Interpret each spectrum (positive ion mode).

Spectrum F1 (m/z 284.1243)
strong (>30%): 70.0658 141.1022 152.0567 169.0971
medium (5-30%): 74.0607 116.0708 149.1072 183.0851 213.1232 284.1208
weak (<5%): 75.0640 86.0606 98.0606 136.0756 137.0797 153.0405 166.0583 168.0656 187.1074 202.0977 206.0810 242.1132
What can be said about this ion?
Small ions: 169.0971 C8H13N2O2+, 141.1022 C7H13N2O+, 116.0708 C5H10NO2+. It comes off at 181 s.

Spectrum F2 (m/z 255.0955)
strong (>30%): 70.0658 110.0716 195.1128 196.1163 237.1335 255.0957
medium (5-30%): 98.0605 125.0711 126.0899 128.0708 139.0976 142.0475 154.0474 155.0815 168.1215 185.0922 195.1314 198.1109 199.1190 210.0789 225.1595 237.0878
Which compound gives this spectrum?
Small ions: 155.0815 C7H11N2O2+, 128.0708 C6H10NO2+, 110.0716 C5H8N3+. Often a marker: 110.0716 (histidine immonium); isomers are possible. It comes off at 174 s.

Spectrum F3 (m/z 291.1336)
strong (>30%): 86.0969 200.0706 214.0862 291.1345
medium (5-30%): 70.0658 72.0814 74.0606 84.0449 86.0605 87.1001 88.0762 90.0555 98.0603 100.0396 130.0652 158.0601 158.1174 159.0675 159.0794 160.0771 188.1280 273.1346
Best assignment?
Neutral losses: C3H9NO2 to 200.0706. Ion formula probably C15H19N2O4+. It comes off at 178 s.

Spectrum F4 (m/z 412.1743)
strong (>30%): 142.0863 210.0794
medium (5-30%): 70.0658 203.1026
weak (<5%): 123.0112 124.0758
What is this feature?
Small ions: 142.0863 C7H12NO2+. Ranked ion formulas (unconfirmed): C15H30N3O8S+ 0.14. It comes off at 179 s.

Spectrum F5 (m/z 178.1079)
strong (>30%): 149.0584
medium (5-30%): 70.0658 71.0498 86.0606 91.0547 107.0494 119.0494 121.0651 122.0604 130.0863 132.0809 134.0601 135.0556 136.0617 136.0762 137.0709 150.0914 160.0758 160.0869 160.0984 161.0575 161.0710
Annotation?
Neutral losses: H2O to 160.0984, C3H6 to 136.0617. Small ions: 136.0617 C5H6N5+, 130.0863 C6H12NO2+, 86.0606 C4H8NO+. It comes off at 177 s.

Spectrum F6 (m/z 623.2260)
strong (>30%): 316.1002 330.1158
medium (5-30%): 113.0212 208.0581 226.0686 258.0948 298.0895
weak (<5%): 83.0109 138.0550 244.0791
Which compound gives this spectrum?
Ion formula probably C23H40N2NaO16+. It comes off at 169 s.

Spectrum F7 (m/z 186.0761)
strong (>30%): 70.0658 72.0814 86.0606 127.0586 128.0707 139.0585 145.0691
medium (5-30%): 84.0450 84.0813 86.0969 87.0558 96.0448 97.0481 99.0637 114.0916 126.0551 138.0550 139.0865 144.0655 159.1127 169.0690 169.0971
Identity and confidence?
Neutral losses: C2H4O2 to 126.0551. Likely formula C8H11NO4 ([M+H]+, ion C8H12NO4+). It comes off at 171 s.

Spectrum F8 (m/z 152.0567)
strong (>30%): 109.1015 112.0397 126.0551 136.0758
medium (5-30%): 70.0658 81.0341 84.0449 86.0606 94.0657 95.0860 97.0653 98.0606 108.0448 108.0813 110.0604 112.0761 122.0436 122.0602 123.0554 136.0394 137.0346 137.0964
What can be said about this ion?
Ion formula probably C5H6N5O+. A better scan would help confirm this. Some main peaks are unassigned, so the spectrum may be mixed. It comes off at 185 s.

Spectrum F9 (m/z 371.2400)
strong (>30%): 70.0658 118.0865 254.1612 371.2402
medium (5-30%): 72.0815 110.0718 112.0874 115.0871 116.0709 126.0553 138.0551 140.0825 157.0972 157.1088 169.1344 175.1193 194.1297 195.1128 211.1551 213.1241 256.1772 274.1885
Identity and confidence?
[M+H]+ of C16H30N6O4; probably Arg-Val-Pro, CC(C)C(NC(=O)C(N)CCCN=C(N)N)C(=O)N1CCCC1C(=O)O or a near isomer. Class: Carboxylic acids and derivatives. It comes off at 176 s.
Possible structures for C16H30N6O4 [M+H]+ (probability): Arg-Val-Pro, CC(C)C(NC(=O)C(N)CCCN=C(N)N)C(=O)N1CCCC1C(=O)O 71%; none of these 29%

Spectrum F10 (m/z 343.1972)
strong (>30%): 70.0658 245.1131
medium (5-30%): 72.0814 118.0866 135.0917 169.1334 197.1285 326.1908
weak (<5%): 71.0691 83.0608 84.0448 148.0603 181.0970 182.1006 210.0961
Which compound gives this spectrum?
Likely formula C15H26N4O5 ([M+H]+, ion C15H27N4O5+). It comes off at 181 s.
Possible structures for C15H26N4O5 [M+H]+ (probability): Gln-Pro-Val, CC(C)C(NC(=O)C1CCCN1C(=O)C(N)CCC(N)=O)C(=O)O 20%; none of these 80%

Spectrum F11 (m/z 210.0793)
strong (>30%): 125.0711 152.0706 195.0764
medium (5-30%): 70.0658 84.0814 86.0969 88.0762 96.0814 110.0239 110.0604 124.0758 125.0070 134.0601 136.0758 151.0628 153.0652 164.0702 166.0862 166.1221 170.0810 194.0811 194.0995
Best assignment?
Ion formula probably C7H16NO4S+. The call may need more than this one scan. Some main peaks are unassigned, so the spectrum may be mixed. It comes off at 183 s.

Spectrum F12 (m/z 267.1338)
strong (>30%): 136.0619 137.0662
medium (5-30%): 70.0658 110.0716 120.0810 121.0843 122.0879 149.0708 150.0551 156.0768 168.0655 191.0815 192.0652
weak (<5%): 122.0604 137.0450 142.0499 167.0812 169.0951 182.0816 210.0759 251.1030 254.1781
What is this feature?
Ion formula probably C13H19N2O4+. It comes off at 175 s.

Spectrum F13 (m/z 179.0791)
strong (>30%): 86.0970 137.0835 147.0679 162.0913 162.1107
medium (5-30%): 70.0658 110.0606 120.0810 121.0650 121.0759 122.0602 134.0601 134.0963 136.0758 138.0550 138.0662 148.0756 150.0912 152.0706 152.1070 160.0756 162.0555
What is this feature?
Ion formula probably C7H12N2NaO2+. Another ion of the same compound would help confirm this. Some main peaks are unassigned, so the spectrum may be mixed. It comes off at 176 s.

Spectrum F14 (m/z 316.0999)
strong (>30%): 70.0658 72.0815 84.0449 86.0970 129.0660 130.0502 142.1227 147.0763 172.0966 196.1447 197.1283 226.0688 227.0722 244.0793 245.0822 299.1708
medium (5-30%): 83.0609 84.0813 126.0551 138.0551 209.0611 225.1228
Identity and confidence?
The ion is C11H19NNaO8+. Another ion of the same compound would help confirm this. It comes off at 170 s.

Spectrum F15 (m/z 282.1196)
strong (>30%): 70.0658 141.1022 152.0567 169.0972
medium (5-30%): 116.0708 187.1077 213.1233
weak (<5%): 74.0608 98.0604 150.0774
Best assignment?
Ion formula probably C11H16N5O4+. The call may need more than this one scan. It comes off at 171 s.
Possible structures for C11H15N5O4 [M+H]+ (probability): 1-Methyladenosine, Cn1cnc2c(ncn2C2OC(CO)C(O)C2O)c1=N 15%; 8-Methyladenosine, Cc1nc2c(N)ncnc2n1C1OC(CO)C(O)C1O 3%; none of these 82%

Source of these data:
MS platform: Q Exactive
Run type: medium control
Medium: modified maltose-yeast extract-malt extract agar
Study: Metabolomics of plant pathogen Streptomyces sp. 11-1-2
Keywords: Streptomyces, Phytotoxin, Plant pathogen, metabolomics
